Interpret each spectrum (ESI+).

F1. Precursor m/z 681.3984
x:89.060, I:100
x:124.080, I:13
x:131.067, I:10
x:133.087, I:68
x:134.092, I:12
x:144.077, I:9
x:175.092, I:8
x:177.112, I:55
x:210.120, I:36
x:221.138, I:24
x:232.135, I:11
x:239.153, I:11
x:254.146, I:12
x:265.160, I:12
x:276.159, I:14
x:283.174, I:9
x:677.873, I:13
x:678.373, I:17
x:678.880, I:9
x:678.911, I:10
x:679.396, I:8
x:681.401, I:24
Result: Fragments with one fitting formula: 89.060 C4H9O2+. Retention time: 223 s.

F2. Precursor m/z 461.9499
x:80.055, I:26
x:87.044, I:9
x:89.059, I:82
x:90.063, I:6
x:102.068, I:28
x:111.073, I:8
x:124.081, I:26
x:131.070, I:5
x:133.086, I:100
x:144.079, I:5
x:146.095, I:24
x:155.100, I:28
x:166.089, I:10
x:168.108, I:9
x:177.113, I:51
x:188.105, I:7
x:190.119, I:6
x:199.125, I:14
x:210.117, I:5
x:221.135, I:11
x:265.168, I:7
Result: Fragments with one fitting formula: 89.059 C4H9O2+, 87.044 C4H7O2+. Retention time: 224 s.

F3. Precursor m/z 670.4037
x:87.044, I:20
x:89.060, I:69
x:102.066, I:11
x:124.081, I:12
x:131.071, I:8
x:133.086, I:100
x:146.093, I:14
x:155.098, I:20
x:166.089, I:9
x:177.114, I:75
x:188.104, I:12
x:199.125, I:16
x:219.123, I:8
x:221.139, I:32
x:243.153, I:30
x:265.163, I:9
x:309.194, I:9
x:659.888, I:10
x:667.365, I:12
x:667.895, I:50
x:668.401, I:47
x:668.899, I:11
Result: Tentative composition C31H60NO14+. A better scan would help confirm this. Retention time: 222 s.
Peak assignments: m/z 221.139 C10H21O5+; m/z 219.123 C10H19O5+; m/z 177.114 C11H15NO+•; m/z 131.071 C6H11O3+; m/z 89.060 C4H9O2+; m/z 87.044 C4H7O2+

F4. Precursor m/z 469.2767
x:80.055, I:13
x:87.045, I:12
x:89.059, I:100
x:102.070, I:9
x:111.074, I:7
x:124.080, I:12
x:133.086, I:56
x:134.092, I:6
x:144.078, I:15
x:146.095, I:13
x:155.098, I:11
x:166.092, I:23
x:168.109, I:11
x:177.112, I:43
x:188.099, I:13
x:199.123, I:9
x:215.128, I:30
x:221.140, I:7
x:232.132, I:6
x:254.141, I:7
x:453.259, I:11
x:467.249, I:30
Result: Tentative composition C25H41O8+. A better scan would help confirm this. Retention time: 224 s.
Peak assignments: m/z 221.140 C10H21O5+; m/z 215.128 C11H19O4+; m/z 177.112 C8H17O4+; m/z 89.059 C4H9O2+; m/z 87.045 C4H7O2+

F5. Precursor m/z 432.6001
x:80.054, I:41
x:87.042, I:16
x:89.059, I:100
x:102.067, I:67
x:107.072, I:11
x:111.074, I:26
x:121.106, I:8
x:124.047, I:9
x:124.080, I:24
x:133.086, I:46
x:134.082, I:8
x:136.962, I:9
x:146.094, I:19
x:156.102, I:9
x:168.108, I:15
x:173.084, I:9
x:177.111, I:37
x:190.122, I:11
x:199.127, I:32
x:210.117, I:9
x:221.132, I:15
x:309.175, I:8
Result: Fragments with one fitting formula: 89.059 C4H9O2+. Retention time: 222 s.

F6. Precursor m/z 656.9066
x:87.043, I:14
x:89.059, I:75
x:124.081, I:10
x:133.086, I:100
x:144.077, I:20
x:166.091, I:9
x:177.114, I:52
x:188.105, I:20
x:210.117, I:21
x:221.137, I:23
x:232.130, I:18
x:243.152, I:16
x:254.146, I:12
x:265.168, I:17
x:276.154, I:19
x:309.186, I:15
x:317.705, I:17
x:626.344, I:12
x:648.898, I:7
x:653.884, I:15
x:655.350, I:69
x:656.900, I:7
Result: Fragments with one fitting formula: 144.077 C5H10N3O2+, 89.059 C4H9O2+. Retention time: 221 s.

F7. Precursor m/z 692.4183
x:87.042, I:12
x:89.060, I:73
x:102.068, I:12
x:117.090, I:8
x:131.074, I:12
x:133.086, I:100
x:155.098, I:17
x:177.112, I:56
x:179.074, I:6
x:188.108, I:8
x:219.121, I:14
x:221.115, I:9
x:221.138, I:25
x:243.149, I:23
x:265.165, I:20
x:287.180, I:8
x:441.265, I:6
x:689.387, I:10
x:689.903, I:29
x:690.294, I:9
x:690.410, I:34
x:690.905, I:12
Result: Tentative composition C34H62NO13+. A better scan would help confirm this. Retention time: 224 s.
Peak assignments: m/z 287.180 C22H23+; m/z 265.165 C12H25O6+; m/z 221.138 C10H21O5+; m/z 188.108 C12H14NO+; m/z 177.112 C8H17O4+; m/z 131.074 C9H9N+•; m/z 89.060 C4H9O2+

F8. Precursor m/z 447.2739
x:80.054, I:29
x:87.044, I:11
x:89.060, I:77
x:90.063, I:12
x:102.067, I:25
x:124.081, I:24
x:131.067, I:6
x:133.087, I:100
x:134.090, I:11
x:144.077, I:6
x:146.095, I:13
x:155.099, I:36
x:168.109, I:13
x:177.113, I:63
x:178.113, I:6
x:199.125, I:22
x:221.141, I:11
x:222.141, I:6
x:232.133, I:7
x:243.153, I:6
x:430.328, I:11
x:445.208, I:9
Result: Tentative composition C26H39O6+. Another ion of the same compound would help confirm this. Retention time: 222 s.
Peak assignments: m/z 87.044 C4H7O2+

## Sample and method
Source: Homo sapiens
Mass spectrometer: maXis impact HD
Material: stool (fecal swab)
Method: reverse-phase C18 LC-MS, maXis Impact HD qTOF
Extract: 90% ethanol-water
Title: American Gut Phase 1 - Metabolomics
